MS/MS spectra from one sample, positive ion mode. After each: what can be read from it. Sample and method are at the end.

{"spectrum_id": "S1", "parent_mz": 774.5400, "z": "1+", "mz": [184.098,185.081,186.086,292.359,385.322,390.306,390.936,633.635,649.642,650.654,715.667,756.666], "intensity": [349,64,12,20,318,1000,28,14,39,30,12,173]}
Ion formula C45H77NO7P+; adduct and structure open. This scan alone may not settle the call. Retention time: 19.9 min.
Peak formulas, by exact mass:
  m/z 184.098 C9H14NO3+
  m/z 185.081 C9H13O4+

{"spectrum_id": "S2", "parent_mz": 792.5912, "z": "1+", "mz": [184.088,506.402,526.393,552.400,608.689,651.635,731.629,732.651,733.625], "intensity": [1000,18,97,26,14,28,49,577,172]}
A weak lead: PC 38:4, C46H84NO8P, [M+H-H2O]+. This scan alone may not settle the call. Retention time: 19.9 min.
Peak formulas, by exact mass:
  m/z 184.088 C13H12O+•

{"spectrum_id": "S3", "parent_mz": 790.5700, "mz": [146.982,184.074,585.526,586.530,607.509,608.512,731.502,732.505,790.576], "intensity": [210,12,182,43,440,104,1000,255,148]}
Likely formula C44H82NO7P ([M+Na]+, ion C44H82NNaO7P+). Likely class: Glycerophospholipids. Retention time: 19.9 min.
Peak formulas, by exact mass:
  m/z 146.982 C2H5NaO4P+
  m/z 585.526 C39H69O3+
  m/z 731.502 C41H73NaO7P+ (C3H9N lost)
  m/z 790.576 C44H82NNaO7P+ precursor

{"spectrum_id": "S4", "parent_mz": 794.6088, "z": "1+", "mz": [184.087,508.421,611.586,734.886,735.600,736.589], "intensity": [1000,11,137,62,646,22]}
A weak lead: PC O-38:5, C46H84NO7P, [M+H]+. This scan alone may not settle the call. Retention time: 20.0 min.

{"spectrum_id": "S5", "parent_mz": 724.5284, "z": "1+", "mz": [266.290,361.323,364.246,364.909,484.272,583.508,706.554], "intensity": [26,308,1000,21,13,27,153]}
Best ion formula, uncertain: C41H75NO7P+. This scan alone may not settle the call. Retention time: 20.2 min.

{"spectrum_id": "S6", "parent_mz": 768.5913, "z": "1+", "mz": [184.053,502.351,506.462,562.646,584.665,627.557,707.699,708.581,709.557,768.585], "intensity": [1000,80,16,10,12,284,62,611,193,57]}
Best ion formula, uncertain: C44H83NO7P+. This scan alone may not settle the call. Retention time: 20.2 min.
Peak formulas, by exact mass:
  m/z 709.557 C42H78O6P+ (C2H5NO lost)
  m/z 768.585 C44H83NO7P+ precursor

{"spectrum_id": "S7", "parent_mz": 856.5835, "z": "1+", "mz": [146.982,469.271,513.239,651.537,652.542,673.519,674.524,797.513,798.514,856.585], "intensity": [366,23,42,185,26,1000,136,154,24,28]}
A weak lead: PC 40:6, C48H84NO8P, [M+Na]+. Retention time: 20.2 min.
Peak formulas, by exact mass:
  m/z 146.982 C2H5NaO4P+
  m/z 513.239 C27H39NaO6P+
  m/z 651.537 C43H71O4+
  m/z 797.513 C45H75NaO8P+ (C3H9N lost)
  m/z 856.585 C48H84NNaO8P+ precursor

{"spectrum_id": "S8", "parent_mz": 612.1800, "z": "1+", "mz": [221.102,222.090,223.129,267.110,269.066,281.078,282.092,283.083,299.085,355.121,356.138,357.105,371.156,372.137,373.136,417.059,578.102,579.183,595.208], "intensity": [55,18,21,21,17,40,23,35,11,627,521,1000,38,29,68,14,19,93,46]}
Reads as siloxane background ion. This scan alone may not settle the call. Retention time: 20.5 min.

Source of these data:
Mass spectrometer: LTQ Velos ETD
Study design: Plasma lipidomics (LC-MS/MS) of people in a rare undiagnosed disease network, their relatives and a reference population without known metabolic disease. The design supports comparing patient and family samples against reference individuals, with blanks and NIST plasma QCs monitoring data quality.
Method: LC-MS/MS lipidomics positive mode
Run type: pooled QC
Project: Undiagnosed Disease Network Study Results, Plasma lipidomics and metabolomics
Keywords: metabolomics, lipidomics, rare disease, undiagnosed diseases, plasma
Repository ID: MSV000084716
